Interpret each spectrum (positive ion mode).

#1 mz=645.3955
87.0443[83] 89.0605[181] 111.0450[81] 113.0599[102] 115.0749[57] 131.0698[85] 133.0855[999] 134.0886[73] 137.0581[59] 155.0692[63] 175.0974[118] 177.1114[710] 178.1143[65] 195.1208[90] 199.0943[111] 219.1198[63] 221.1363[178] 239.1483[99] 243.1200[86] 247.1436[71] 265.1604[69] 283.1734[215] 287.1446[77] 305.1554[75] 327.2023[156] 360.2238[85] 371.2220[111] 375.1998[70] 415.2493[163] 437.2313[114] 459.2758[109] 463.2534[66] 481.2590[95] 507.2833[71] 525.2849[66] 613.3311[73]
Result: Best ion formula, uncertain: C30H57N6O7S+. The call may need more than this one scan. It comes off at 4.3 min.

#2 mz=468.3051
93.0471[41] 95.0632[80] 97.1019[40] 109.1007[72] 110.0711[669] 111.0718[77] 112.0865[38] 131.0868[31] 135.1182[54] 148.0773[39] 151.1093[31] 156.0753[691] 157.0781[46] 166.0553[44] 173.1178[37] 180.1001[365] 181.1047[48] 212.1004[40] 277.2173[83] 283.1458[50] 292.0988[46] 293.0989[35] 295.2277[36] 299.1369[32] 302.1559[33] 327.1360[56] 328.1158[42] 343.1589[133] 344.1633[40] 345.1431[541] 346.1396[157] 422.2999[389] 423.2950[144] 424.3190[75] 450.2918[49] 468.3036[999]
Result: Assigned ions: 422.2999 C23H40N3O4+, 180.1001 C10H14NO2+, 156.0753 C6H10N3O2+, 110.0711 C5H8N3+. Best ion formula, uncertain: C24H42N3O6+. Class: Carboxylic acids and derivatives. It comes off at 4.3 min.
Possible structures for C24H41N3O6 [M+H]+ (probability): CCCCCCCCC1OOC(CCCCCCCC(=O)NC(Cc2cnc[nH]2)C(=O)O)O1 (in silico): 0.11 | none of these: 0.89

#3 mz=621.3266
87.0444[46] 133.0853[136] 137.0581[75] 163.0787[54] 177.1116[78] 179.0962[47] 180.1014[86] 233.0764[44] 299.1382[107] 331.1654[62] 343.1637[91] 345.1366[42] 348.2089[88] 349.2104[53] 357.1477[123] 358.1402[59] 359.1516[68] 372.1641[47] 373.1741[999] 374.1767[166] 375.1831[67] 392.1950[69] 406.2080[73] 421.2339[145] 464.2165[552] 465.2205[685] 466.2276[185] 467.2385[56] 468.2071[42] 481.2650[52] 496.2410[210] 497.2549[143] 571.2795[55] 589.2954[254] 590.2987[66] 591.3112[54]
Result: Best ion formula, uncertain: C34H45N4O7+. It comes off at 4.3 min.

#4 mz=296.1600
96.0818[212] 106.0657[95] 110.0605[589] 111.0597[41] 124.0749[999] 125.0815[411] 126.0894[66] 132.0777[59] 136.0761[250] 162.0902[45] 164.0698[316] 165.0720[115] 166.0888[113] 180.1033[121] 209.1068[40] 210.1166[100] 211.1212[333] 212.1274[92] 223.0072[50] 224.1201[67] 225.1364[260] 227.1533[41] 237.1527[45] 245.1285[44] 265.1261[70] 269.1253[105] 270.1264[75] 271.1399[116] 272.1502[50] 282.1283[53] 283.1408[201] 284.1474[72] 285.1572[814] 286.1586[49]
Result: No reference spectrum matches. Formula: undetermined. Fragments with one fitting formula: 136.0761 C8H10NO+, 110.0605 C6H8NO+, 106.0657 C7H8N+, 96.0818 C6H10N+. Possible markers: 136.0761 (tyrosine immonium). It comes off at 4.4 min.

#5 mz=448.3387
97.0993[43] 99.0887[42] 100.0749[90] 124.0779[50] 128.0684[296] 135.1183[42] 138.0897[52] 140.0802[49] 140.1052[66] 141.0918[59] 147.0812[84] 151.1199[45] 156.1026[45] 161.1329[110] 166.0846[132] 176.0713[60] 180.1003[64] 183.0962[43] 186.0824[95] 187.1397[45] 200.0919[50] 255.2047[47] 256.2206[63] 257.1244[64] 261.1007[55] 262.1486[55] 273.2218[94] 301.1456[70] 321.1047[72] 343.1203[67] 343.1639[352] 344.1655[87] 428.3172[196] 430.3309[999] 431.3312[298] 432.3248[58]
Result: Assigned ions: 430.3309 C27H44NO3+, 166.0846 C9H12NO2+. Best ion formula, uncertain: C27H46NO4+. It comes off at 4.5 min.

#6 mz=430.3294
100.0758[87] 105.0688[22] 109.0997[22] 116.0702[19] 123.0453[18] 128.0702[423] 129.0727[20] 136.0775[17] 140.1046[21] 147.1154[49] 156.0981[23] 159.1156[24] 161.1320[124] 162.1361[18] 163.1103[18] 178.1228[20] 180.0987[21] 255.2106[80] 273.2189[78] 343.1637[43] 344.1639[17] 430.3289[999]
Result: Fragment formulas: 161.1320 C12H17+, 128.0702 C6H10NO2+. Likely formula C27H43NO3 ([M+H]+, ion C27H44NO3+). It comes off at 4.5 min.

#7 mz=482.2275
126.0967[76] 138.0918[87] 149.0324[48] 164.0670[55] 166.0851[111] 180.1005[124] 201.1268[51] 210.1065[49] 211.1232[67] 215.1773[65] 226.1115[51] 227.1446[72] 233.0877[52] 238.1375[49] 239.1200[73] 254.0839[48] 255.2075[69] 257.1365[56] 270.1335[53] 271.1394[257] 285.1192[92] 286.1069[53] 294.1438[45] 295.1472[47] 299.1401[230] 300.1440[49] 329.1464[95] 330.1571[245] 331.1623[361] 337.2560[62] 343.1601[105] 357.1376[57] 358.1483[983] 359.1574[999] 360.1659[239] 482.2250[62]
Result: Fragments: 359.1574 C19H23N2O5+, 331.1623 C18H23N2O4+. Likely formula C26H31N3O6 ([M+H]+, ion C26H32N3O6+). It comes off at 4.6 min.

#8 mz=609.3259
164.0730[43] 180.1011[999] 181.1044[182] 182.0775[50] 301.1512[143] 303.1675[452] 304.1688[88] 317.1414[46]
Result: Fragment formulas: 317.1414 C19H17N4O+, 182.0775 C4H12N3O5+, 180.1011 C10H14NO2+. Likely formula C33H44N4O7 ([M+H]+, ion C33H45N4O7+). It comes off at 4.6 min.
Possible structures for C33H44N4O7 [M+H]+ (probability): CCC1=C(C)C(Cc2[nH]c(Cc3[nH]c(CC4NC(=O)C(C)=C4CCO)c(C)c3CCC(=O)O)c(CCC(=O)O)c2C)NC1=O: 0.30 | CC=C1C(=O)NC(Cc2[nH]c(Cc3[nH]c(=CC4NC(=O)C(C)C4CC)c(=CO)c3CCC(=O)O)c(CCC(=O)O)c2C)C1C: 0.04 | CCC1C(=O)NC(Cc2[nH]c(Cc3[nH]c(C=C4NC(=O)C(C)C4CC)c(C)c3CCC(=O)O)c(CCC(=O)O)c2C)C1=CO: 0.04 | none of these: 0.62

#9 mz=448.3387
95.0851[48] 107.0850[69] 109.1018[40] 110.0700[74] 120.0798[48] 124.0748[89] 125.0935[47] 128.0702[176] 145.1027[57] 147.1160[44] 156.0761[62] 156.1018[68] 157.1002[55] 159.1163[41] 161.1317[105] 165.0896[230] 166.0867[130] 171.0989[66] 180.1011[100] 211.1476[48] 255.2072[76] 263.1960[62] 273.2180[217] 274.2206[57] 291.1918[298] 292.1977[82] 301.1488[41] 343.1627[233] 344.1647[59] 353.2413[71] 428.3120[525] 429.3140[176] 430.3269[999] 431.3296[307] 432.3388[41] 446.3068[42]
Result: Assigned ions: 430.3269 C27H44NO3+, 165.0896 C10H13O2+. Best ion formula, uncertain: C27H46NO4+. It comes off at 4.7 min.

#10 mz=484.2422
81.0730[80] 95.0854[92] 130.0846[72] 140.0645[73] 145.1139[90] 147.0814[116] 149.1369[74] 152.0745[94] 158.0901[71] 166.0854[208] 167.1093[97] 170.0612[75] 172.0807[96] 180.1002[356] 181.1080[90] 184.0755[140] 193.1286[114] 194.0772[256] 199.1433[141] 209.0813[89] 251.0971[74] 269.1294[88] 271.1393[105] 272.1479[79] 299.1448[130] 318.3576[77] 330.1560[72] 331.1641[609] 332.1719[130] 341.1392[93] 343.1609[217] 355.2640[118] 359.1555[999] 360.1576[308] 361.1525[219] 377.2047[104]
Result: Likely formula C26H33N3O6 ([M+H]+, ion C26H34N3O6+). This scan alone may not settle the call. It comes off at 4.8 min.

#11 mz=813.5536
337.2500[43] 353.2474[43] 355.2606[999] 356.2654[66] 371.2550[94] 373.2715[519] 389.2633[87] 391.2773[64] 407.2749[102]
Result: Best ion formula, uncertain: C48H77O10+. This scan alone may not settle the call. It comes off at 4.8 min.
Possible structures for C24H38O5 [2M+H]+ (probability): 3-alpha-7-beta-12-keto, CC(CCC(=O)O)C1CCC2C3C(O)CC4CC(O)CCC4(C)C3CC(=O)C12C: 0.30 | none of these: 0.70

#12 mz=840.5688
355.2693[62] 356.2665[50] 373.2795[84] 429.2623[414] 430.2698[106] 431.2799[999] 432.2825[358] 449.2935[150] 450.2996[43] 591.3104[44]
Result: Best ion formula, uncertain: C48H80NaO10+. The selected precursor is its M+1 isotope peak. It comes off at 4.8 min.

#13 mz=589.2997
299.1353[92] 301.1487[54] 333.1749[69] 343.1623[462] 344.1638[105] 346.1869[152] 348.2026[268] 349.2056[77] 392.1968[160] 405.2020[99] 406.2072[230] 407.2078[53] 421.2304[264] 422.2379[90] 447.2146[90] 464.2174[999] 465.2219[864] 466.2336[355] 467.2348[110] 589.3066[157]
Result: Assigned ions: 465.2219 C28H33O6+, 447.2146 C28H31O5+, 421.2304 C22H33N2O6+, 333.1749 C13H25N4O6+, 301.1487 C12H21N4O5+, 299.1353 C12H19N4O5+. Likely formula C33H40N4O6 ([M+H]+, ion C33H41N4O6+). It comes off at 4.8 min.
Possible structures for C33H40N4O6 [M+H]+ (probability): CC=C1C(=CC2=NC(=Cc3[nH]c(CC4NC(=O)C(CC)=C4C)c(C)c3CCC(=O)O)C(CCC(=O)O)=C2C)NC(=O)C1C (in silico): 0.13 | none of these: 0.87

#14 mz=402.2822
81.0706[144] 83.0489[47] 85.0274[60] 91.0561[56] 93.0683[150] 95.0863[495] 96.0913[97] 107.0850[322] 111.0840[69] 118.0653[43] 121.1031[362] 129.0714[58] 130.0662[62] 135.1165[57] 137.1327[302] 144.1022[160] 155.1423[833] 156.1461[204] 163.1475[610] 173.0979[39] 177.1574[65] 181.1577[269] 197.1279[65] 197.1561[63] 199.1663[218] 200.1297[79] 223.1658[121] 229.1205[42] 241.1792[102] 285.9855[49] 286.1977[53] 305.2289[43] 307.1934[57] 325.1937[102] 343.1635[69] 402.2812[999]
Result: Fragments: 163.1475 C12H19+, 155.1423 C10H19O+, 95.0863 C7H11+. Likely formula C21H39NO6 ([M+H]+, ion C21H40NO6+). It comes off at 4.9 min.

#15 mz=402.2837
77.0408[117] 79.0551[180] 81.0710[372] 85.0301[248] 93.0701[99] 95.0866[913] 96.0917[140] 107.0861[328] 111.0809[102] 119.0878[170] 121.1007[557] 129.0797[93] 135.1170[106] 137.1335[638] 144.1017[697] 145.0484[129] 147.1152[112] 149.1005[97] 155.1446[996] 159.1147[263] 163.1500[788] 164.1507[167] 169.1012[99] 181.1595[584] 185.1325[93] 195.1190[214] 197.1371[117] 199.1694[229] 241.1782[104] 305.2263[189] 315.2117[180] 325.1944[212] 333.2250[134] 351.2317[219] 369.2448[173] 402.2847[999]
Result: Fragments: 144.1017 C7H14NO2+, 95.0866 C7H11+. Likely formula C21H39NO6 ([M+H]+, ion C21H40NO6+). It comes off at 4.9 min.

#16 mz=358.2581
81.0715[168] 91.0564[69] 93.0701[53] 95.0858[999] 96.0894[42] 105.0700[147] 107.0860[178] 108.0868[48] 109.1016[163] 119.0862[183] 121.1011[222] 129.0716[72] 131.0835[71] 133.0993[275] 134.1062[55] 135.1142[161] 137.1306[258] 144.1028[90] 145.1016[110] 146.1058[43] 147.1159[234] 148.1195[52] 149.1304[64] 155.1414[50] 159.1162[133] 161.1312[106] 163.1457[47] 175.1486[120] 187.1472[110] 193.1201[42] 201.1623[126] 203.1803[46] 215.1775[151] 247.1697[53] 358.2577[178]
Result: Peaks explained: 147.1159 C11H15+, 95.0858 C7H11+. Best ion formula, uncertain: C19H36NO5+. It comes off at 4.9 min.

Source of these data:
Listed for the study as a whole: Homo sapiens, Bacteria
MS platform: Orbitrap Fusion
Preparation in this study: Fecal samples; TMT MS3 quantitative proteomics on Orbitrap Fusion; metabolomics by LC-MS/MS on Bruker Maxis qTOF.
Study design: Fecal samples from patients with ulcerative colitis of varying endoscopic severity were profiled by metabolomics and TMT metaproteomics. The design compares severity groups (UC 1 to 5) based on clinical endoscopic scores.
Data set: UC Severity Multiomics MSV000082094
Tags: Ulcerative Colitis, Metaproteomics, Quantitative Proteomics
MassIVE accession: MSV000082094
